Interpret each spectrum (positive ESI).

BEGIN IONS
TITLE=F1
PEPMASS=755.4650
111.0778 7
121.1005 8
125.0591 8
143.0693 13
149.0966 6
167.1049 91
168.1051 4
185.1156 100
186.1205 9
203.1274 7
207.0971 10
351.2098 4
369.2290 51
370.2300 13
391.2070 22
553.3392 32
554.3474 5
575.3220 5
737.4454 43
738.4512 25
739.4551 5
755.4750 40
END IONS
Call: Fragments with one fitting formula: 143.0693 C7H11O3+, 125.0591 C7H9O2+, 121.1005 C9H13+. No confident formula. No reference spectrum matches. Observed at 636 s.

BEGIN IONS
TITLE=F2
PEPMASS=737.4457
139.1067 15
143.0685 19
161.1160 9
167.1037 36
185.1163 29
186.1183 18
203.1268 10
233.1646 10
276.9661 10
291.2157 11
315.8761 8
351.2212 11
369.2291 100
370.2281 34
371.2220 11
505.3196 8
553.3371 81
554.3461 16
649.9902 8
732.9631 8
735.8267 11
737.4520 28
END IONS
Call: The ion is C40H65O12+. Observed at 636 s.

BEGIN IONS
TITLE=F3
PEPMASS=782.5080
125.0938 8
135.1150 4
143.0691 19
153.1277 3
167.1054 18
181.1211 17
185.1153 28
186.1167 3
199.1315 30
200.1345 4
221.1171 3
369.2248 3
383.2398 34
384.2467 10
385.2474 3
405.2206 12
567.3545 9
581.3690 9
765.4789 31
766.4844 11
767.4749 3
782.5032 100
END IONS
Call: Likely Dinactin, CCC1CC2CCC(O2)C(C)C(=O)OC(CC)CC2CCC(O2)C(C)C(=O)OC(C)CC2CCC(O2)C(C)C(=O)OC(C)CC2CCC(O2)C(C)C(=O)O1 or a close isomer (C42H68O12, [M+NH4]+). Estimated probability 0.89. Observed at 662 s.
Assigned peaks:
135.1150 = C10H15+
143.0691 = C7H11O3+
167.1054 = C10H15O2+
181.1211 = C11H17O2+
185.1153 = C10H17O3+
199.1315 = C11H19O3+
369.2248 = C20H33O6+
383.2398 = C21H35O6+
384.2467 = C21H36O6+•
782.5032 = C42H72NO12+ (precursor)
Ranked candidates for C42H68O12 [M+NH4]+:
92% Dinactin, CCC1CC2CCC(O2)C(C)C(=O)OC(CC)CC2CCC(O2)C(C)C(=O)OC(C)CC2CCC(O2)C(C)C(=O)OC(C)CC2CCC(O2)C(C)C(=O)O1
8% not listed

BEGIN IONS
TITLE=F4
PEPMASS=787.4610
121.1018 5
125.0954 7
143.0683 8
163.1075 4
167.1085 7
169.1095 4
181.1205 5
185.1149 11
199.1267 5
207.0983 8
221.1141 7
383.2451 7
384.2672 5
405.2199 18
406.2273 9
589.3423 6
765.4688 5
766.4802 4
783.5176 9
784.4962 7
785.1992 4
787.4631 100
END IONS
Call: Fragments with one fitting formula: 125.0954 C8H13O+. No confident formula. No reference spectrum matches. Observed at 660 s.

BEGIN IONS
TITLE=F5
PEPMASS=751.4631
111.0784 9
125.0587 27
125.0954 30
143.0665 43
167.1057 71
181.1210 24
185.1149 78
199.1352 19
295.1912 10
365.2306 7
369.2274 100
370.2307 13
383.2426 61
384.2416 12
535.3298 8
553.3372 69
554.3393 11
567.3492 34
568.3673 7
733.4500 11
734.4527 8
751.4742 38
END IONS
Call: Ion formula probably C41H67O12+. Another ion of the same compound would help confirm this. Observed at 649 s.

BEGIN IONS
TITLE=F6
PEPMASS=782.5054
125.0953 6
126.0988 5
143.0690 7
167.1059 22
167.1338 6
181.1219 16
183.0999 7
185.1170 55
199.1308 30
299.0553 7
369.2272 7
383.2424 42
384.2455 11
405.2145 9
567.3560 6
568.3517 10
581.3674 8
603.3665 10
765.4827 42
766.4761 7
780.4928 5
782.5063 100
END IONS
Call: Fragments with one fitting formula: 167.1059 C10H15O2+, 125.0953 C8H13O+. No confident formula. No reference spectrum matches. Observed at 660 s.

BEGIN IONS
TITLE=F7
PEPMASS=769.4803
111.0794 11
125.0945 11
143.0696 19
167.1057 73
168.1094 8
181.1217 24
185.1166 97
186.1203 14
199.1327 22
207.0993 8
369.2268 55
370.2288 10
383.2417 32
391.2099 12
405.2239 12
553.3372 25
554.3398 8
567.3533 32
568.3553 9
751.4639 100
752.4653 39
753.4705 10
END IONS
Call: Neutral losses: H2O to 751.4639. Fragments with one fitting formula: 143.0696 C7H11O3+. No confident formula. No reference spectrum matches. Observed at 652 s.

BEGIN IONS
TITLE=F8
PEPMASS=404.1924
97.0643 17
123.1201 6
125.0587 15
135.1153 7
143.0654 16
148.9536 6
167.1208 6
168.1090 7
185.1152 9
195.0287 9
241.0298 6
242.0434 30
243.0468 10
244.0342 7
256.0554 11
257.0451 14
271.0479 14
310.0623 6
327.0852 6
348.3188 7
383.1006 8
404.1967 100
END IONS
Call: Fragments with one fitting formula: 135.1153 C10H15+, 125.0587 C7H9O2+, 97.0643 C6H9O+. No confident formula. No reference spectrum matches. Observed at 655 s.

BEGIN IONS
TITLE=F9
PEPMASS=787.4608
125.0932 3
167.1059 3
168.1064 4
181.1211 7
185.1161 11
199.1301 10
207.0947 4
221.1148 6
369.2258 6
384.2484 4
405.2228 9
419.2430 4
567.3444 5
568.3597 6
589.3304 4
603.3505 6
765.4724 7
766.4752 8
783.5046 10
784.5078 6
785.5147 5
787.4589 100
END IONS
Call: Ion formula probably C42H68NaO12+. Another ion of the same compound would help confirm this. Estimated probability 0.86. Observed at 658 s.
Assigned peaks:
125.0932 = C6H14NaO+
167.1059 = C10H15O2+
181.1211 = C11H17O2+
185.1161 = C10H17O3+
199.1301 = C9H20NaO3+
221.1148 = C13H17O3+
369.2258 = C20H33O6+
384.2484 = C21H36O6+•
567.3444 = C29H52NaO9+
603.3505 = C34H51O9+ (loss of C8H17NaO3)
787.4589 = C42H68NaO12+ (precursor)

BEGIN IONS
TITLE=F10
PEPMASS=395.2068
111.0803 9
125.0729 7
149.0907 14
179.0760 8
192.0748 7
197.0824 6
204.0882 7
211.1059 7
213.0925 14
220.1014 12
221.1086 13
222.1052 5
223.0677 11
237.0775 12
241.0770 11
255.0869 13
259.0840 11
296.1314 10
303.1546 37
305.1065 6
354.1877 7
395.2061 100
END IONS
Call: Fragments with one fitting formula: 149.0907 C5H13N2O3+, 111.0803 C7H11O+. No confident formula. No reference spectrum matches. Observed at 654 s.

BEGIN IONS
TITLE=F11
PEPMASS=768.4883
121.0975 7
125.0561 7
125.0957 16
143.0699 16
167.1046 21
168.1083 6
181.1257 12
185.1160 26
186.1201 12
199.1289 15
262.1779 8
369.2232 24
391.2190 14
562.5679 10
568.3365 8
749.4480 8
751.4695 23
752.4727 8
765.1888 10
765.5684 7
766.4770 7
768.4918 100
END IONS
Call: Fragments with one fitting formula: 143.0699 C7H11O3+, 125.0957 C8H13O+. No confident formula. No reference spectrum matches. Observed at 647 s.

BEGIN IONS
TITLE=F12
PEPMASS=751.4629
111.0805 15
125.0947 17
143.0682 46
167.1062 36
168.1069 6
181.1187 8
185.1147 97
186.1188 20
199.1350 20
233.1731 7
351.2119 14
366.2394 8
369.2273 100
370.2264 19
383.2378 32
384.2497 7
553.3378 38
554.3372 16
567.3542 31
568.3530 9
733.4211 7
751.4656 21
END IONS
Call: Ion formula probably C41H67O12+. Another ion of the same compound would help confirm this. Observed at 650 s.

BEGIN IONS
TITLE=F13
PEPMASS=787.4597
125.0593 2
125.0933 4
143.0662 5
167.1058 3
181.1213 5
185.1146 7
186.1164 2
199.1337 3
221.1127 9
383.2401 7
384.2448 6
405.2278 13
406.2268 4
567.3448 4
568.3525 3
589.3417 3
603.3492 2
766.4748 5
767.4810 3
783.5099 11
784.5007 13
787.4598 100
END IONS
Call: Fragments with one fitting formula: 167.1058 C10H15O2+, 125.0593 C7H9O2+. No confident formula. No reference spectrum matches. Observed at 663 s.

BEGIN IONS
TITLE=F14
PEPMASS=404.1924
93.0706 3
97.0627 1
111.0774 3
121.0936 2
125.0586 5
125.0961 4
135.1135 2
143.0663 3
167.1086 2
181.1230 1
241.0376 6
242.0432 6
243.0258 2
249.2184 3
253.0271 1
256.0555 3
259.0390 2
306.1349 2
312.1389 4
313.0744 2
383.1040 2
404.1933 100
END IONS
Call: Fragments with one fitting formula: 125.0586 C7H9O2+. No confident formula. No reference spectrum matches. Observed at 657 s.

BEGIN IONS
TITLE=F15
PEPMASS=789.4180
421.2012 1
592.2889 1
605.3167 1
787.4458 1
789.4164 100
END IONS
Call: Ion formula probably C41H66KO12+. Another ion of the same compound would help confirm this. Observed at 655 s.

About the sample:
MS platform: maXis
Study design: Standards and controls accompanying a study of the metabolome of Belizean sediment. The runs include pure compound standards, a resin blank and sediment extracts made with different solvents.
This injection: method: maXis; run type: standard; material: monactin
Data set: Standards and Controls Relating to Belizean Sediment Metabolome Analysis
